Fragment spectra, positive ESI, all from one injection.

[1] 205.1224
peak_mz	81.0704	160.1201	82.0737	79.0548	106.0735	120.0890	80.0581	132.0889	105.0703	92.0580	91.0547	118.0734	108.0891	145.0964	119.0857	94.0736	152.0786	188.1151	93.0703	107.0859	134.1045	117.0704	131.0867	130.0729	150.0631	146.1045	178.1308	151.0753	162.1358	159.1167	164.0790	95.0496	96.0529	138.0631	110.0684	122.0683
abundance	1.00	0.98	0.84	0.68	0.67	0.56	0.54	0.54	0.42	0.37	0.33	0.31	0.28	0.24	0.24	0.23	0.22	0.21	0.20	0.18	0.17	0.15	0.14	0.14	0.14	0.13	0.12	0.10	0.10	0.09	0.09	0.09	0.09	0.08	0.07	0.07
Ion formula probably C13H17O2+. Some main peaks are unassigned, so the spectrum may be mixed. Retention time: 10.0 min.

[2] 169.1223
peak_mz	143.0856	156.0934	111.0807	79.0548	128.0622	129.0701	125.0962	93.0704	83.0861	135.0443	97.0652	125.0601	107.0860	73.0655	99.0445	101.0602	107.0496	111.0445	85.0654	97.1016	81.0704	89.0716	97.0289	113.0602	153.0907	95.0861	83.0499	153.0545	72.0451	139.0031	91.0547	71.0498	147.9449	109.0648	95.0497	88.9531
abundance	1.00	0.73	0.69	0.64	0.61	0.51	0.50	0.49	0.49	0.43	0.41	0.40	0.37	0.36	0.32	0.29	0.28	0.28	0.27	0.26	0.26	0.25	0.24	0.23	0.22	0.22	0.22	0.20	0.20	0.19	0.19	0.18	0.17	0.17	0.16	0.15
assignment	-	-	C7H11O+	C6H7+	-	-	C8H13O+	C7H9+	C6H11+	-	C6H9O+	C7H9O2+	C8H11+	C4H9O+	C5H7O2+	C5H9O2+	C7H7O+	C6H7O2+	C5H9O+	C7H13+	C6H9+	-	C5H5O2+	C6H9O2+	C9H13O2+	C7H11+	C5H7O+	-	-	-	C7H7+	C4H7O+	-	C7H9O+	C6H7O+	-
Ion C10H17O2+, likely [M+H]+ of C10H16O2; structure open. Confidence 0.95. Retention time: 10.3 min.

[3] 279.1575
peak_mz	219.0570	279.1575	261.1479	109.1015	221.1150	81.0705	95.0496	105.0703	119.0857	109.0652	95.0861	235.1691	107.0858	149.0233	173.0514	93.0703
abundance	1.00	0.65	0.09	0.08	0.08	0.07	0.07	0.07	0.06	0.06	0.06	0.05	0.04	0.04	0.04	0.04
Ion C14H24NaO4+, likely [M+Na]+ of C14H24O4; structure open. Retention time: 10.0 min.

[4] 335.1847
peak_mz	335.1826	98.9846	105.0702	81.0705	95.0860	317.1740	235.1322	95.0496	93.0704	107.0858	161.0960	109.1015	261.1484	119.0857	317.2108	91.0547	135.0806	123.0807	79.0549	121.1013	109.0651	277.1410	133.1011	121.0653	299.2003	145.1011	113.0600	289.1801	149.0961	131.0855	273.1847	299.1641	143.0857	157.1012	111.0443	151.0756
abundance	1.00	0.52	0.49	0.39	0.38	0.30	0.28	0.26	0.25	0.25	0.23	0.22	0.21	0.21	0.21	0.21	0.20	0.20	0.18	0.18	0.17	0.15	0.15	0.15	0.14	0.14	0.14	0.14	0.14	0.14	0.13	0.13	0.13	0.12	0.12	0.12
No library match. No confident formula. Neutral losses: H2O to 317.1740, 2 H2O to 299.1641, CH2O2 to 289.1801. Fragments with one fitting formula: 157.1012 C12H13+, 149.0961 C10H13O+, 145.1011 C11H13+, 143.0857 C11H11+, 135.0806 C9H11O+, 133.1011 C10H13+, 131.0855 C10H11+, 123.0807 C8H11O+, 121.1013 C9H13+, 121.0653 C8H9O+, 119.0857 C9H11+, 113.0600 C6H9O2+, 111.0443 C6H7O2+, 109.1015 C8H13+, 109.0651 C7H9O+, 107.0858 C8H11+, 105.0702 C8H9+, 95.0860 C7H11+, 95.0496 C6H7O+, 93.0704 C7H9+, 91.0547 C7H7+, 81.0705 C6H9+, 79.0549 C6H7+. Possible markers: 91.0547 (benzyl or tropylium). Retention time: 10.1 min.

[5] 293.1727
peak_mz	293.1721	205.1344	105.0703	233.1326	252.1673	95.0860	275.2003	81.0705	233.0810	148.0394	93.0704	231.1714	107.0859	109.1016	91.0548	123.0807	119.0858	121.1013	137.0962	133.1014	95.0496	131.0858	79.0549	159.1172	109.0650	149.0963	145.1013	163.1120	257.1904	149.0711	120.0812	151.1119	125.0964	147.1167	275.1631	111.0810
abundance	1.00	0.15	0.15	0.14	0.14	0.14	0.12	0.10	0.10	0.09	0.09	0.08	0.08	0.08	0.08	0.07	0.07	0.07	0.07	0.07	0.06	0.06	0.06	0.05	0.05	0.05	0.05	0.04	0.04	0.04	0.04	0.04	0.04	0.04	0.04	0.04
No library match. No confident formula. Neutral losses: H2O to 275.1631. Fragments with one fitting formula: 151.1119 C10H15O+, 147.1167 C11H15+, 137.0962 C9H13O+, 125.0964 C8H13O+, 123.0807 C8H11O+, 121.1013 C9H13+, 120.0812 C8H10N+, 111.0810 C7H11O+, 109.1016 C8H13+, 109.0650 C7H9O+, 107.0859 C8H11+, 95.0860 C7H11+, 95.0496 C6H7O+, 93.0704 C7H9+, 91.0548 C7H7+, 81.0705 C6H9+, 79.0549 C6H7+. Possible markers: 120.0812 (phenylalanine immonium), 91.0548 (benzyl or tropylium). Retention time: 10.1 min.

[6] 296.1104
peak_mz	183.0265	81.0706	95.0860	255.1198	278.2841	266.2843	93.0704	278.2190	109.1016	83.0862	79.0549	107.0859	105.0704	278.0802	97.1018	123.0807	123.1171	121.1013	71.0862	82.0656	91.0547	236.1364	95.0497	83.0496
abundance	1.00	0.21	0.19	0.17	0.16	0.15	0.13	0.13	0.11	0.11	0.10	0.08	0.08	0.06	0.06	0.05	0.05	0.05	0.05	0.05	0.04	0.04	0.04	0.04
assignment	C6H8NaO5+	C6H9+	C7H11+	-	-	-	C7H9+	-	C8H13+	C6H11+	C6H7+	C8H11+	C8H9+	-	C7H13+	C8H11O+	C9H15+	C9H13+	C5H11+	C5H8N+	C7H7+	-	C6H7O+	C5H7O+
Ion formula probably C12H19NNaO6+. Another ion of the same compound would help confirm this. Confidence 0.85. Retention time: 10.2 min.

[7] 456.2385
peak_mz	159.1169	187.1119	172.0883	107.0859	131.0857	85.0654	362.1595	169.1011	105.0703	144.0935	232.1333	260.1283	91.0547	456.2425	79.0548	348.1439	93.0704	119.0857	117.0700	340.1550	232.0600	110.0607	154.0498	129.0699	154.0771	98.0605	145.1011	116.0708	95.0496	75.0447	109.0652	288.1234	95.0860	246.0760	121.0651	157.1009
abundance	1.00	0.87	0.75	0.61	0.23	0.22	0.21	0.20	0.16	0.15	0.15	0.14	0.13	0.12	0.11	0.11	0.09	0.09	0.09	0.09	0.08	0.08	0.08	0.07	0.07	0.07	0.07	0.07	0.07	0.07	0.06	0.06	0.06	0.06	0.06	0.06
assignment	C12H15+	C13H15O+	C12H12O+•	C8H11+	C10H11+	C5H9O+	-	C13H13+	C8H9+	C11H12+•	C14H18NO2+	C15H18NO3+	C7H7+	C26H34NO6+ (precursor)	C6H7+	-	C7H9+	C9H11+	C9H9+	C20H22NO4+	-	C6H8NO+	C7H8NO3+	C10H9+	-	C5H8NO+	C11H13+	C5H10NO2+	C6H7O+	C3H7O2+	C7H9O+	C16H18NO4+	C7H11+	C13H12NO4+	C8H9O+	C12H13+
Ion formula C26H34NO6+; adduct and structure open. A better scan would help confirm this. Confidence 0.91. Retention time: 10.3 min.
Structure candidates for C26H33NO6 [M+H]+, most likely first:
- COC1C=CC=CC=CCC(O)C(C)C(O)C(C)=CCCC2=CC(=O)C=C(NC(=O)C1)C2=O 0.16
- none of these 0.84

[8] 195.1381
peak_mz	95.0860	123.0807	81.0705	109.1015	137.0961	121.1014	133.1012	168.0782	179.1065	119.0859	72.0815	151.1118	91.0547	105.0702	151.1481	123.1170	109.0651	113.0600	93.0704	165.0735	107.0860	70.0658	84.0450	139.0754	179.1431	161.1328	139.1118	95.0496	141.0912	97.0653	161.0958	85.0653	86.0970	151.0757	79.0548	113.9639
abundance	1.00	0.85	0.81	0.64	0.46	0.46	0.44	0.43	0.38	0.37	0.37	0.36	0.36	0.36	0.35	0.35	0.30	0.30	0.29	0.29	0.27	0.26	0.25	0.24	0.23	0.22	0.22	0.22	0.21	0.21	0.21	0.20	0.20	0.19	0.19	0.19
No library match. No confident formula. Neutral losses: CO2 to 151.1481, C4H8 to 139.0754. Fragments with one fitting formula: 161.1328 C12H17+, 151.1481 C11H19+, 151.1118 C10H15O+, 151.0757 C9H11O2+, 141.0912 C8H13O2+, 139.1118 C9H15O+, 137.0961 C9H13O+, 133.1012 C10H13+, 123.1170 C9H15+, 123.0807 C8H11O+, 121.1014 C9H13+, 119.0859 C9H11+, 113.0600 C6H9O2+, 109.1015 C8H13+, 109.0651 C7H9O+, 107.0860 C8H11+, 105.0702 C8H9+, 97.0653 C6H9O+, 95.0860 C7H11+, 95.0496 C6H7O+, 93.0704 C7H9+, 91.0547 C7H7+, 86.0970 C5H12N+, 85.0653 C5H9O+, 81.0705 C6H9+, 79.0548 C6H7+, 72.0815 C4H10N+. Possible markers: 91.0547 (benzyl or tropylium), 86.0970 (leucine or isoleucine immonium). Retention time: 10.2 min.

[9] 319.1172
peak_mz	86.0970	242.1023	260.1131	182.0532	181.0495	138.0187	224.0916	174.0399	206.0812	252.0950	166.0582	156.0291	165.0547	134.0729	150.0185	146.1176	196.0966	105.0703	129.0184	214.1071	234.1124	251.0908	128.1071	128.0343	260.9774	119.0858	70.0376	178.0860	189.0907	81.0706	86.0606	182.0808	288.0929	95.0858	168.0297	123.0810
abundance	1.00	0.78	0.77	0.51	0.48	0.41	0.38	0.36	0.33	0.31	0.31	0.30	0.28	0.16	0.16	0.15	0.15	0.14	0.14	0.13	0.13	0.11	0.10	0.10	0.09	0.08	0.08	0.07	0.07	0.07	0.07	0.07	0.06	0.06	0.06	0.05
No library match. No confident formula. Fragments with one fitting formula: 146.1176 C7H16NO2+, 129.0184 C5H5O4+, 128.1071 C7H14NO+, 128.0343 C5H6NO3+, 123.0810 C8H11O+, 119.0858 C9H11+, 105.0703 C8H9+, 95.0858 C7H11+, 86.0970 C5H12N+, 86.0606 C4H8NO+. Possible markers: 86.0970 (leucine or isoleucine immonium). Retention time: 10.1 min.

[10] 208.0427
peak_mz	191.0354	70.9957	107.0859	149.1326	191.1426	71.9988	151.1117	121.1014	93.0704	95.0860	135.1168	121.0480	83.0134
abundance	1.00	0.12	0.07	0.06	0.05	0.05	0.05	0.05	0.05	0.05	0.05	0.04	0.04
Ion formula probably C10H10NO2S+. Some main peaks are unassigned, so the spectrum may be mixed. Retention time: 10.2 min.

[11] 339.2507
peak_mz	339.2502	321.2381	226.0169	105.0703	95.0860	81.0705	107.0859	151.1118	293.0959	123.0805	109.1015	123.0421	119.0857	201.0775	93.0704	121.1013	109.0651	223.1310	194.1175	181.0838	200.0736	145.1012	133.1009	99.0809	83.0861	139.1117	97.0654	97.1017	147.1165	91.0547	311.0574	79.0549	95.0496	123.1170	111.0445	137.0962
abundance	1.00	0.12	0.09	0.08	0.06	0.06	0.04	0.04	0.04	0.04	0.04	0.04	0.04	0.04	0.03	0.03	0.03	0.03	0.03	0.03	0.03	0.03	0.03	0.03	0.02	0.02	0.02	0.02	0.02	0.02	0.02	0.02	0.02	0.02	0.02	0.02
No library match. No confident formula. Fragments with one fitting formula: 139.1117 C9H15O+, 137.0962 C9H13O+, 123.1170 C9H15+, 123.0805 C8H11O+, 121.1013 C9H13+, 119.0857 C9H11+, 111.0445 C6H7O2+, 109.1015 C8H13+, 109.0651 C7H9O+, 107.0859 C8H11+, 105.0703 C8H9+, 99.0809 C6H11O+, 97.1017 C7H13+, 97.0654 C6H9O+, 95.0860 C7H11+, 95.0496 C6H7O+, 93.0704 C7H9+, 91.0547 C7H7+, 83.0861 C6H11+, 81.0705 C6H9+, 79.0549 C6H7+. Possible markers: 91.0547 (benzyl or tropylium). Retention time: 10.2 min.

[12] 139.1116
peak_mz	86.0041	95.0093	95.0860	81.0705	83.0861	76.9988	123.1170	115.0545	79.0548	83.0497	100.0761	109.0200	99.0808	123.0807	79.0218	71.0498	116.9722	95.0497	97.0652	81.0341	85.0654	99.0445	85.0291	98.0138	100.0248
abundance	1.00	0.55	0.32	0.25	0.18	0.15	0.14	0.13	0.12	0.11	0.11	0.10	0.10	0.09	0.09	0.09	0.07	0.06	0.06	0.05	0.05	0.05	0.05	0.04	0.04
Ion formula C9H15O+; adduct and structure open. Some main peaks are unassigned, so the spectrum may be mixed. Retention time: 10.0 min.

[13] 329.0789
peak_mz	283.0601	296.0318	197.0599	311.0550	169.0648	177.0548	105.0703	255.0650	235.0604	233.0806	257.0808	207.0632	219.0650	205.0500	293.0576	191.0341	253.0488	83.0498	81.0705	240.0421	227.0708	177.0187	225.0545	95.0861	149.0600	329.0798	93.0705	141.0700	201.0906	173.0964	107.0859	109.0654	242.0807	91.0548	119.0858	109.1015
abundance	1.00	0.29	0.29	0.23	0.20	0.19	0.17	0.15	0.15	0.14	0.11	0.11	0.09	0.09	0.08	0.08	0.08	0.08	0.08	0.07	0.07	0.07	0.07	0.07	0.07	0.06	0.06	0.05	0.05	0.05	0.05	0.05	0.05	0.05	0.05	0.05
Likely calcium adduct ion: CaC12H19NO7+. Confidence 0.53. Retention time: 10.2 min.

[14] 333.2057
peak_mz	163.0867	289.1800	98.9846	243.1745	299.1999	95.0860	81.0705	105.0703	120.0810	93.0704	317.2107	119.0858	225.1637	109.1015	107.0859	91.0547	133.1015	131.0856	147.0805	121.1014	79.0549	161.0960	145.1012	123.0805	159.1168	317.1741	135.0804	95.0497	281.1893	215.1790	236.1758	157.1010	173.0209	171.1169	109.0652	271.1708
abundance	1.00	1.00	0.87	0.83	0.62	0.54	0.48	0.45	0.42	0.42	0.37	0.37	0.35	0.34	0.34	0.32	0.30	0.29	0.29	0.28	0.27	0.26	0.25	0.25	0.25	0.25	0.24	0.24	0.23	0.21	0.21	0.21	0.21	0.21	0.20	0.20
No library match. No confident formula. Fragments with one fitting formula: 171.1169 C13H15+, 159.1168 C12H15+, 147.0805 C10H11O+, 145.1012 C11H13+, 135.0804 C9H11O+, 133.1015 C10H13+, 131.0856 C10H11+, 123.0805 C8H11O+, 121.1014 C9H13+, 120.0810 C8H10N+, 119.0858 C9H11+, 109.1015 C8H13+, 109.0652 C7H9O+, 107.0859 C8H11+, 105.0703 C8H9+, 95.0860 C7H11+, 95.0497 C6H7O+, 93.0704 C7H9+, 91.0547 C7H7+, 81.0705 C6H9+, 79.0549 C6H7+. Possible markers: 120.0810 (phenylalanine immonium), 91.0547 (benzyl or tropylium). Retention time: 10.2 min.

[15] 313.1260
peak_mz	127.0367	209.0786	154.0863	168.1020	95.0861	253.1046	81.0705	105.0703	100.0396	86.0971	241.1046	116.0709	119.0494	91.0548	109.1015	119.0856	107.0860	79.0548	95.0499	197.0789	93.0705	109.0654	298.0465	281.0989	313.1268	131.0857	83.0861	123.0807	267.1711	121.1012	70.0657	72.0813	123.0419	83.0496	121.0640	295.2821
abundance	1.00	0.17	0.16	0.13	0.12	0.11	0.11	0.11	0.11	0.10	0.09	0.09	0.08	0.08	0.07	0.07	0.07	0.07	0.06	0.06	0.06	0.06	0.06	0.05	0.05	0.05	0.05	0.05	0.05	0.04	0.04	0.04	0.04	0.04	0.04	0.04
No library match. No confident formula. Neutral losses: C2H4O2 to 253.1046. Fragments with one fitting formula: 154.0863 C8H12NO2+, 119.0856 C9H11+, 116.0709 C5H10NO2+, 109.1015 C8H13+, 109.0654 C7H9O+, 107.0860 C8H11+, 105.0703 C8H9+, 100.0396 C4H6NO2+, 95.0861 C7H11+, 95.0499 C6H7O+, 93.0705 C7H9+, 91.0548 C7H7+, 86.0971 C5H12N+, 81.0705 C6H9+, 79.0548 C6H7+. Retention time: 10.1 min.

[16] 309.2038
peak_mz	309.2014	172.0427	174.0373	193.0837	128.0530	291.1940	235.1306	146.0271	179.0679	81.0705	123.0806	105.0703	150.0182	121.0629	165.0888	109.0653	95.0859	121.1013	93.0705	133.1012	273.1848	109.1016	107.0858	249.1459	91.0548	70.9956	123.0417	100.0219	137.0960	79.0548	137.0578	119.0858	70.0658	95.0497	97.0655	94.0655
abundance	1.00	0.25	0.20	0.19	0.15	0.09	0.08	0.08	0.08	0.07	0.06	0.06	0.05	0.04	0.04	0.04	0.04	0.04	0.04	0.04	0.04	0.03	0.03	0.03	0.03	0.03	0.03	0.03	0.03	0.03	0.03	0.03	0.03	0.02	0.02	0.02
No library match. No confident formula. Neutral losses: H2O to 291.1940. Fragments with one fitting formula: 109.1016 C8H13+, 109.0653 C7H9O+, 107.0858 C8H11+, 105.0703 C8H9+, 97.0655 C6H9O+, 95.0859 C7H11+, 95.0497 C6H7O+, 94.0655 C6H8N+, 93.0705 C7H9+, 91.0548 C7H7+, 81.0705 C6H9+, 79.0548 C6H7+, 70.0658 C4H8N+. Retention time: 10.1 min.

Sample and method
Organism listed for the study: Streptomyces
Mass spectrometer: Q Exactive
Extract: methanol
Study: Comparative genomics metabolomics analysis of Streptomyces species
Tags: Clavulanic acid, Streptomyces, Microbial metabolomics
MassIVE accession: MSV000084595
